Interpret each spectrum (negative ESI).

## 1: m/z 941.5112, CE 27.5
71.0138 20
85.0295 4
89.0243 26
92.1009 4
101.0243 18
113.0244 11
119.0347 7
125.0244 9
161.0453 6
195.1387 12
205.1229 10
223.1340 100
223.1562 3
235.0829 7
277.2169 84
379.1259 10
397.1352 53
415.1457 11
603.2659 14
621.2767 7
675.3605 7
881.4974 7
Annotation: Low-mass fragments fit 125.0244 C6H5O3-, 113.0244 C5H5O3-, 101.0243 C4H5O3-, 89.0243 C3H5O3-, 71.0138 C3H3O2-. Commonly read as 89.0243 (lactate), though other structures fit. No confident formula. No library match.

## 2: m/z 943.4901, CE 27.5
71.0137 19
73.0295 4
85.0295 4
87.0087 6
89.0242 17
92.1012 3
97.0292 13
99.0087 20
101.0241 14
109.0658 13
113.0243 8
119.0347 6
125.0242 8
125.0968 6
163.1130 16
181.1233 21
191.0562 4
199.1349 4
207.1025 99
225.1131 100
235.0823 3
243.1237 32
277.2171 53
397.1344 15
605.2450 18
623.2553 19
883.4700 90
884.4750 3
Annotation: Precursor loses C2H4O2 to 883.4700. Ion formula probably C47H75O19-.

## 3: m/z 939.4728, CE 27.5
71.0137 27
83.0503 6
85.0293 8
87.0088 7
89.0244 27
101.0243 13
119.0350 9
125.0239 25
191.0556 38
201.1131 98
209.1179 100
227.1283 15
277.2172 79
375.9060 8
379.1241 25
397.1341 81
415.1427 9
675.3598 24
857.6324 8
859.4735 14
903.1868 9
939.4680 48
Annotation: Low-mass fragments fit 125.0239 C6H5O3-, 119.0350 C4H7O4-, 101.0243 C4H5O3-, 89.0244 C3H5O3-, 71.0137 C3H3O2-. Commonly read as 89.0244 (lactate), though other structures fit. No confident formula. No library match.

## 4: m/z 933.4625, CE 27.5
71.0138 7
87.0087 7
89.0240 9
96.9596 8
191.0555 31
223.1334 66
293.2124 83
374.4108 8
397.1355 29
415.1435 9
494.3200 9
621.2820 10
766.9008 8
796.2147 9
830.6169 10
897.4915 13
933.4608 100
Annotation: Low-mass fragments fit 89.0240 C3H5O3-, 87.0087 C3H3O3-, 71.0138 C3H3O2-. No confident formula. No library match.

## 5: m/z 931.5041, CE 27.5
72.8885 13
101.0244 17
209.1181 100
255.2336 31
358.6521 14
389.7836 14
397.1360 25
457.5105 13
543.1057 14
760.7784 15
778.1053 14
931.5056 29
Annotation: Ion formula probably C50H75O16-.

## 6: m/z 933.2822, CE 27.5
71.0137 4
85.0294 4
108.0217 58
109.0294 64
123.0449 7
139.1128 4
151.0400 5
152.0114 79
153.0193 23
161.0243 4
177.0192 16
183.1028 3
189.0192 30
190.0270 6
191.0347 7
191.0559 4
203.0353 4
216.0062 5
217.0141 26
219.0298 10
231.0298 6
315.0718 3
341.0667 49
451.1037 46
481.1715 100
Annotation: Low-mass fragments fit 123.0449 C7H7O2-, 109.0294 C6H5O2-. No confident formula. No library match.

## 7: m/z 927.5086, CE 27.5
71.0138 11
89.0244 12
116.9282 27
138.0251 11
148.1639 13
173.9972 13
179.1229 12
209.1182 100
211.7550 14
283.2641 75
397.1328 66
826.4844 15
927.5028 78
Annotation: Low-mass fragments fit 89.0244 C3H5O3-, 71.0138 C3H3O2-. No confident formula. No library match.

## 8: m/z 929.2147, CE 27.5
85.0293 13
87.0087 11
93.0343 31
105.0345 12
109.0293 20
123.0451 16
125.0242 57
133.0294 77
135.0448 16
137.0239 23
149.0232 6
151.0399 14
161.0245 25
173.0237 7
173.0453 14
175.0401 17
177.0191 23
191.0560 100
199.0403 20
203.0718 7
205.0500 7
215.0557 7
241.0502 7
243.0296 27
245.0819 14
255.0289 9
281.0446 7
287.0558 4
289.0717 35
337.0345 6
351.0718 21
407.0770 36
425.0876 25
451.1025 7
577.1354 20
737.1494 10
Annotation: Low-mass fragments fit 125.0242 C6H5O3-, 123.0451 C7H7O2-, 109.0293 C6H5O2-, 93.0343 C6H5O-, 85.0293 C4H5O2-. Commonly read as 93.0343 (phenolate), though other structures fit. No confident formula. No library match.

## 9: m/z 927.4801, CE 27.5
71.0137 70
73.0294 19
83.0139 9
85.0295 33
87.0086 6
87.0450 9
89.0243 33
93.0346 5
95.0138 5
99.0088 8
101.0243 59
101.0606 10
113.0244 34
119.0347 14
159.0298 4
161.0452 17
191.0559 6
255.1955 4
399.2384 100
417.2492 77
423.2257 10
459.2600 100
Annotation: Low-mass fragments fit 113.0244 C5H5O3-, 101.0243 C4H5O3-, 89.0243 C3H5O3-, 85.0295 C4H5O2-, 71.0137 C3H3O2-. Commonly read as 113.0244 (hexuronic acid or hexose fragment), 89.0243 (lactate), though other structures fit. No confident formula. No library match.

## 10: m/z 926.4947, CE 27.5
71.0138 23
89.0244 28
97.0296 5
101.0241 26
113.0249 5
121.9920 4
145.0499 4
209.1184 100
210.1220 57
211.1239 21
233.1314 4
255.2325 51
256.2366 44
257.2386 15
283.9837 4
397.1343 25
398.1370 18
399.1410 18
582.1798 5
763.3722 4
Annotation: Low-mass fragments fit 101.0241 C4H5O3-, 89.0244 C3H5O3-, 71.0138 C3H3O2-. Commonly read as 89.0244 (lactate), though other structures fit. No confident formula. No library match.

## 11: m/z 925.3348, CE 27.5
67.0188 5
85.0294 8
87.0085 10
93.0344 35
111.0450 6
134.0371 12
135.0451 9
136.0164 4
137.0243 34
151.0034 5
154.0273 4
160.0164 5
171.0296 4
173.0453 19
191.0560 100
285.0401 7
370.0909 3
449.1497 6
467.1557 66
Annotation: Low-mass fragments fit 111.0450 C6H7O2-, 93.0344 C6H5O-, 87.0085 C3H3O3-, 85.0294 C4H5O2-. Commonly read as 93.0344 (phenolate), though other structures fit. No confident formula. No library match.

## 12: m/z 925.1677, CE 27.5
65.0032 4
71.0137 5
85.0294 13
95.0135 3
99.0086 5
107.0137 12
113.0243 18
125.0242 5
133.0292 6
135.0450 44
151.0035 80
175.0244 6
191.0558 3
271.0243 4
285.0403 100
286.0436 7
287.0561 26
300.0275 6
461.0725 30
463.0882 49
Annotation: Low-mass fragments fit 125.0242 C6H5O3-, 113.0243 C5H5O3-, 85.0294 C4H5O2-. Commonly read as 113.0243 (hexuronic acid or hexose fragment), though other structures fit. No confident formula. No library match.

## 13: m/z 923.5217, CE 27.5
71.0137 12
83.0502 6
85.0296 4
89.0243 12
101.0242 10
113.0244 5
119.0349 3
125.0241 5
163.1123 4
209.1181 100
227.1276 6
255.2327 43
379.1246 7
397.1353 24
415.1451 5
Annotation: Low-mass fragments fit 113.0244 C5H5O3-, 101.0242 C4H5O3-, 89.0243 C3H5O3-, 83.0502 C5H7O-, 71.0137 C3H3O2-. No confident formula. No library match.

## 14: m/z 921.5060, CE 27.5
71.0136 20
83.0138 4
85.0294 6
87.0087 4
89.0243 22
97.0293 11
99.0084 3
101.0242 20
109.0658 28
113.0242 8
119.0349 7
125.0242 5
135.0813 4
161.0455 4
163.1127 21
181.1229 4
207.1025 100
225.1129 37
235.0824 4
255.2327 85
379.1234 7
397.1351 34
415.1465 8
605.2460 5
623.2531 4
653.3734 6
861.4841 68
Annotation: Precursor loses C2H4O2 to 861.4841. Peaks explained: 255.2327 C16H31O2-, 207.1025 C12H15O3-. Ion formula probably C45H77O19-.

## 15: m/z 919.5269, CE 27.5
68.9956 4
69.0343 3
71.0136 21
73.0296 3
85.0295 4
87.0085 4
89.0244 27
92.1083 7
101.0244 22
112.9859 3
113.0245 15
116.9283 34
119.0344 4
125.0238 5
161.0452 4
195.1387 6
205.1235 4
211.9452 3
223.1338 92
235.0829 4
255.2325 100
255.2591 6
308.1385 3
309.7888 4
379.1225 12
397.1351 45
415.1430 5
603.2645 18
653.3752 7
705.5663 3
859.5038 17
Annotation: Low-mass fragments fit 113.0245 C5H5O3-, 101.0244 C4H5O3-, 89.0244 C3H5O3-, 71.0136 C3H3O2-. Commonly read as 89.0244 (lactate), though other structures fit. No confident formula. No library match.

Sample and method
Source given for the study: Nerium oleander
Instrument: Q Exactive
Title: Reference metabolome of Nerium oleander, several tissues, redundant spectra removed
